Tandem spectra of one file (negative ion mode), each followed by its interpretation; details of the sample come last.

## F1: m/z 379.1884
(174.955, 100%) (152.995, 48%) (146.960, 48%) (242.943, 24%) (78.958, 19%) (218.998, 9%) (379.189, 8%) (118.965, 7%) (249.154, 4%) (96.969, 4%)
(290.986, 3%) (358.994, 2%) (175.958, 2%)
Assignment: Ion formula C17H32O7P-; adduct and structure open. Some main peaks are unassigned, so the spectrum may be mixed. The spectrum may be mixed. Elutes at 8.0 min. Collision energy 40.

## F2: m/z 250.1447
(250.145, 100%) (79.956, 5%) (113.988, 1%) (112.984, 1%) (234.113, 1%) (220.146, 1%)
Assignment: Reads as inorganic or metal-containing ion. This scan alone may not settle the call. Elutes at 8.0 min. Collision energy 40.

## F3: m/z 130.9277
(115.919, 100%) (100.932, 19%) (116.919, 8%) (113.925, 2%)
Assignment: Reads as inorganic or metal-containing ion. The spectrum may be mixed. Elutes at 7.9 min. Collision energy 40.

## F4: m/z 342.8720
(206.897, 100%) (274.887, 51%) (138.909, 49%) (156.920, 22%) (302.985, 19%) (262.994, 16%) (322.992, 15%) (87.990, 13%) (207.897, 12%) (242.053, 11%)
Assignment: Reads as inorganic or metal-containing ion. The spectrum may be mixed. Elutes at 8.0 min. Collision energy 40.

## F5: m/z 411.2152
(243.196, 100%)[C14H27O3-] (59.013, 73%)[C2H3O2-] (206.897, 70%) (221.056, 61%)[C8H14O5P-] (274.885, 51%) (167.011, 42%)[C4H8O5P-] (214.189, 34%) (213.186, 20%)[C13H25O2-] (78.958, 20%)[O3P-] (110.984, 16%)[CH4O4P-]
(350.985, 15%) (138.910, 15%) (142.165, 13%) (390.985, 13%) (85.034, 12%)
Assignment: Best ion formula, uncertain: C18H36O8P-. This ion alone may not settle the call. The spectrum may be mixed. Elutes at 8.0 min. Collision energy 40.

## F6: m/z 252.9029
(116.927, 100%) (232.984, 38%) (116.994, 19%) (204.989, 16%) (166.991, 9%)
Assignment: Reads as inorganic or metal-containing ion. The spectrum may be mixed. Elutes at 7.9 min. Collision energy 40.

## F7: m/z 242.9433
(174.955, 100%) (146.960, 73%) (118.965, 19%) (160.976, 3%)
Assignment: Reads as inorganic or metal-containing ion. This scan alone may not settle the call. Elutes at 8.0 min. Collision energy 40.

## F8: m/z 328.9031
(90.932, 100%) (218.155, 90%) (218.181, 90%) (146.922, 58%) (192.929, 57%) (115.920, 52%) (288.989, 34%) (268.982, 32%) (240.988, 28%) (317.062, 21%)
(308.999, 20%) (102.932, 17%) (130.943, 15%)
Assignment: Reads as inorganic or metal-containing ion. The spectrum may be mixed. Elutes at 7.9 min. Collision energy 40.

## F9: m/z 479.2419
(225.186, 100%)[C14H25O2-] (59.013, 93%)[C2H3O2-] (422.231, 74%) (251.201, 72%)[C16H27O2-] (219.071, 62%) (78.958, 61%)[O3P-] (479.244, 59%)[C22H40O9P- (precursor)] (219.044, 57%) (206.897, 52%) (311.222, 51%)[C18H31O4-]
(167.010, 27%)[C4H8O5P-] (269.211, 20%)[C16H29O3-] (458.985, 19%) (73.983, 18%) (152.994, 18%)[C3H6O5P-] (275.163, 17%) (259.199, 17%) (193.847, 16%) (63.013, 14%) (276.747, 14%)
Assignment: Best ion formula, uncertain: C22H40O9P-. This ion alone may not settle the call. Elutes at 7.9 min. Collision energy 40.

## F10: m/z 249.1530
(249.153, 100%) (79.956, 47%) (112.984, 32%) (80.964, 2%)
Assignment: Likely 1-dodecanesulfonic acid, CCCCCCCCCCCCS(=O)(=O)O or a close isomer (C12H26O3S, [M-H]-). Likely class: Organic sulfonic acids and derivatives. The spectrum may be mixed. Elutes at 8.0 min. Collision energy 40.
Chance of each structure for C12H26O3S [M-H]-: 72% 1-dodecanesulfonic acid, CCCCCCCCCCCCS(=O)(=O)O; 28% none of these

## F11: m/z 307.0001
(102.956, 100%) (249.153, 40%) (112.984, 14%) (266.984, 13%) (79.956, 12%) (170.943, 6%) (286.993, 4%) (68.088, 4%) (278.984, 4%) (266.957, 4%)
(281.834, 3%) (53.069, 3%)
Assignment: Reads as inorganic or metal-containing ion. The spectrum may be mixed. Elutes at 8.0 min. Collision energy 40.

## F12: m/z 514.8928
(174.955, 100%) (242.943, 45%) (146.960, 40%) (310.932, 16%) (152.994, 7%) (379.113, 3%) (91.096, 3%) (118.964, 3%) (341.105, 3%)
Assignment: Reads as inorganic or metal-containing ion. This scan alone may not settle the call. Elutes at 8.0 min. Collision energy 40.

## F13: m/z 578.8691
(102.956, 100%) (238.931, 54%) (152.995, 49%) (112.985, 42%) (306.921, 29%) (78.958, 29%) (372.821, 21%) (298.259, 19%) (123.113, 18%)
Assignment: Reads as inorganic or metal-containing ion. Elutes at 8.0 min. Collision energy 40.

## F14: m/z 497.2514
(269.212, 100%)[C16H29O3-] (59.013, 87%)[C2H3O2-] (497.252, 72%)[C22H42O10P- (precursor)] (218.918, 31%) (152.994, 15%)[C3H6O5P-] (78.958, 10%)[O3P-] (396.989, 6%) (174.202, 4%) (216.057, 4%) (293.021, 4%)
(121.961, 4%)
Assignment: Best ion formula, uncertain: C22H42O10P-. Elutes at 8.0 min. Collision energy 40.

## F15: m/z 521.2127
(112.984, 100%)[C2H2NaO4-] (248.960, 38%) (225.185, 30%)[C14H25O2-] (249.152, 25%) (453.225, 24%) (180.972, 15%) (316.947, 12%) (152.995, 11%) (317.140, 11%)[C18H21O5-] (78.958, 6%)[O3P-]
(79.956, 4%) (267.233, 2%) (249.180, 2%)
Assignment: Probably LPG 14:1, C20H39O9P, as [M-H+HCOONa]-. This ion alone may not settle the call. The spectrum may be mixed. Elutes at 8.0 min. Collision energy 40.

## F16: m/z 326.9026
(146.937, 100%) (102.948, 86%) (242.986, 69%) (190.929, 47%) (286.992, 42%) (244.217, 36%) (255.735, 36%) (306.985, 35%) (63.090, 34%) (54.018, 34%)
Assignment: Reads as inorganic or metal-containing ion. The spectrum may be mixed. Elutes at 7.9 min. Collision energy 40.

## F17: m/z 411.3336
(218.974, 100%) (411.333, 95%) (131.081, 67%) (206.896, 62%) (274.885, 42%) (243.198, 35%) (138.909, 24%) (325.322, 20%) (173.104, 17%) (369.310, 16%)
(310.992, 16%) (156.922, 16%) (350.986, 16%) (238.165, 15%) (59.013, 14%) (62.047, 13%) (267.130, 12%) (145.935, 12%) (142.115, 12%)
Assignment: No annotation. The spectrum may be mixed. Elutes at 7.9 min. Collision energy 40.

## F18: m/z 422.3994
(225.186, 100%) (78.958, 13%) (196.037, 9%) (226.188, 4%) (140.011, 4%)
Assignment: Formula candidates: C27H52NO2-, score 0.72. Top candidate: [M-H]- of C27H53NO2. The spectrum may be mixed. Elutes at 7.9 min. Collision energy 40.

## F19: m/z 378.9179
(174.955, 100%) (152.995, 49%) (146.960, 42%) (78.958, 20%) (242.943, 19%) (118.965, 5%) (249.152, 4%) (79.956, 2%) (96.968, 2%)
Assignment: Reads as inorganic or metal-containing ion. Elutes at 8.0 min. Collision energy 40.

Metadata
Organism: Edwardsiella tarda
Mass spectrometer: Agilent 6470A
Strain: ATCC 15947
Material: Bacterial cells
Medium: M9 minimal medium
Treatment: exogenous L-arginine
Time: 5 h
Sample: chromatography: Normal phase; Agilent ZORBAX Eclipse Plus C18 (100 x 2.1 mm, 3.5 µm)
Data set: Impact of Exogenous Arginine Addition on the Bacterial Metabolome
